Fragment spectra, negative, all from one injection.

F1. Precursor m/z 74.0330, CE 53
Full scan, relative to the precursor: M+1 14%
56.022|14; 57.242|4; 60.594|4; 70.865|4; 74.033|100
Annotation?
Best ion formula, uncertain: C3H5O2-. The selected precursor is its M+1 isotope peak. Retention time: 2.0 min.

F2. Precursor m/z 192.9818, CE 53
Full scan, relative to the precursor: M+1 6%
57.034|43 <C3H5O- (loss of C2O5S)>; 76.894|7; 79.958|100; 94.967|7; 113.026|15; 157.099|9; 192.982|28 <C5H5O6S- precursor>
What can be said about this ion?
Best ion formula, uncertain: C5H5O6S-. Confidence 0.76. Retention time: 2.0 min.

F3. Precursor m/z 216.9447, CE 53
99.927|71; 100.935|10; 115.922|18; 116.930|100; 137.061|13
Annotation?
Likely inorganic or metal-containing ion. Confidence 0.80. Retention time: 2.0 min.

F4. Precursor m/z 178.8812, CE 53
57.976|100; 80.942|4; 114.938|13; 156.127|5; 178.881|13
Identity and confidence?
Likely inorganic or metal-containing ion. Confidence 0.65. Retention time: 2.1 min.

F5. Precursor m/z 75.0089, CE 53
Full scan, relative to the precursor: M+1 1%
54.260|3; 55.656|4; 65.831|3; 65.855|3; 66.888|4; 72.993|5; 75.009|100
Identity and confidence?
The ion is C2H3O3-. This scan alone may not settle the call. Retention time: 2.1 min.

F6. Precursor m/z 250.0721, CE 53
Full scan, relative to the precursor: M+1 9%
53.002|14; 56.057|13; 88.041|100 <C3H6NO2- (loss of C9H6O3)>; 114.930|14; 132.032|49 <C4H6NO4- (piece *NC(CC(=O)O)C(=O)O)>; 175.102|15; 185.940|15; 209.922|15
What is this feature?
Likely Phenylacetylaspartic acid, O=C(O)CC(NC(=O)Cc1ccccc1)C(=O)O (C12H13NO5, [M-H]-). This scan alone may not settle the call. Confidence 0.78. Retention time: 2.1 min.
Possible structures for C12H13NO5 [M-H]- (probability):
Phenylacetylaspartic acid, O=C(O)CC(NC(=O)Cc1ccccc1)C(=O)O (0.78)
other (0.22)

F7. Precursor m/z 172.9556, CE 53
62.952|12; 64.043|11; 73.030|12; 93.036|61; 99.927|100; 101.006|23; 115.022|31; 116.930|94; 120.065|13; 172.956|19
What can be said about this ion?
Likely inorganic or metal-containing ion. Confidence 0.80. Retention time: 2.1 min.

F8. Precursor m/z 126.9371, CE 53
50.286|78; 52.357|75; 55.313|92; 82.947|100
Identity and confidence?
Likely inorganic or metal-containing ion. This scan alone may not settle the call. Confidence 0.78. Retention time: 2.1 min.

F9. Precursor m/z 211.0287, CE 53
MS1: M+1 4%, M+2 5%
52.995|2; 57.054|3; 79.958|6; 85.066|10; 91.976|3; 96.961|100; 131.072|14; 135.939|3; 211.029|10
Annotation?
Likely inorganic or metal-containing ion. Confidence 0.80. Retention time: 2.2 min.

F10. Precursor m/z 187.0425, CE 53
50.519|10; 53.727|11; 54.474|11; 60.316|11; 73.308|11; 88.090|10; 115.022|100 <C5H7OS- (loss of C3H4O2)>; 187.043|63 <C8H11O3S- precursor>
Identity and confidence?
C8H11O3S-; most likely C8H12O3S as [M-H]-. No structure assigned. This scan alone may not settle the call. Confidence 0.74. Retention time: 2.2 min.

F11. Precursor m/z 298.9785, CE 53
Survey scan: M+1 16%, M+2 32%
79.958|32; 80.965|26 <HO3S->; 101.041|100 <C8H5- (loss of C4H3ClO5S)>; 138.009|11; 155.965|12; 183.046|56 <C12H7O2- (loss of HClO3S)>; 219.024|15; 238.888|14; 298.979|48 <C12H8ClO5S- precursor>
Annotation?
Best ion formula, uncertain: C12H8ClO5S-. Confidence 0.64. Retention time: 2.2 min.

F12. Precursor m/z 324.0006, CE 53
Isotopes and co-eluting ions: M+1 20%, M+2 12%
153.004|43; 202.034|75 <C11H8NOS- (loss of C2H2O4S)>; 229.021|74 <C12H7NO2S-•>; 244.043|45; 324.001|100 <C13H10NO5S2- precursor>
What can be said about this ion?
Best ion formula, uncertain: C13H10NO5S2-. This scan alone may not settle the call. Confidence 0.80. Retention time: 2.2 min.

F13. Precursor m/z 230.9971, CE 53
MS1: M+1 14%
64.040|18; 67.912|16; 79.958|19; 82.969|17; 91.974|24; 107.051|26 <C7H7O- (loss of CO5S)>; 115.007|18; 151.041|100 <C8H7O3- (loss of SO3)>
Which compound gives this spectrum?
C8H7O6S-; most likely C8H8O6S as [M-H]-. No structure assigned. Confidence 0.75. Retention time: 2.3 min.

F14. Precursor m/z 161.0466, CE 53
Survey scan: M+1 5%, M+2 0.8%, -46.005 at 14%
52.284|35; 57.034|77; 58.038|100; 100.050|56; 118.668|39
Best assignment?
Best ion formula, uncertain: C6H9O5-. Some main peaks are unassigned, so the spectrum may be mixed. Retention time: 2.3 min.

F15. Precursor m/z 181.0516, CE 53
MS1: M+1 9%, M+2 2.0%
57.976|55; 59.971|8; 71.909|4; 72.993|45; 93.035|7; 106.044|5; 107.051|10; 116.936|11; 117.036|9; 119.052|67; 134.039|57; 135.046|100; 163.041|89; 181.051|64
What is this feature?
Neutral losses: H2O to 163.041, CH2O2 to 135.046, C2H2O3 to 107.051. Formula: undetermined. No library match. Retention time: 2.4 min.

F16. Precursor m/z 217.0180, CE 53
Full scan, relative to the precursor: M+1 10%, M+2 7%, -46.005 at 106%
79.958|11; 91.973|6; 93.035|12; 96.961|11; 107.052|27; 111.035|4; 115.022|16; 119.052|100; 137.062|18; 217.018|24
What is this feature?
Best ion formula, uncertain: C8H9O5S-. Retention time: 2.4 min.

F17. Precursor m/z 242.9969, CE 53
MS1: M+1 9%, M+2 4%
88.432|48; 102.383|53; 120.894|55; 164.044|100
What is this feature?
The ion is C9H7O6S-. This scan alone may not settle the call. Some main peaks are unassigned, so the spectrum may be mixed. Retention time: 2.4 min.

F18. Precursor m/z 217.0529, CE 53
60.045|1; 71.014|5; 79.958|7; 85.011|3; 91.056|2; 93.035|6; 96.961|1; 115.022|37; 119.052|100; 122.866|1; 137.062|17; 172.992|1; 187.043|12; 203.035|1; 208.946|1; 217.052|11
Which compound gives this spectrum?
Formula: undetermined. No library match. The spectrum may be mixed. Retention time: 2.4 min.

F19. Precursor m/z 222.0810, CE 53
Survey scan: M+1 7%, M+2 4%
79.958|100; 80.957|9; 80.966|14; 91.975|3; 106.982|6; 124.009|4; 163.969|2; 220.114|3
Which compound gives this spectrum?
Likely inorganic or metal-containing ion. Confidence 0.80. Retention time: 2.4 min.

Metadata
Source: Rattus norvegicus
MS platform: Thermo Q Exactive Orbitrap
Study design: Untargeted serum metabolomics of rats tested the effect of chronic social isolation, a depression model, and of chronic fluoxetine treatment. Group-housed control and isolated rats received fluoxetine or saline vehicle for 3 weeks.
Health: control (group housed)
Treatment: vehicle (saline)
Material: serum
Time: 3 weeks treatment
Run details: group: Control
Project: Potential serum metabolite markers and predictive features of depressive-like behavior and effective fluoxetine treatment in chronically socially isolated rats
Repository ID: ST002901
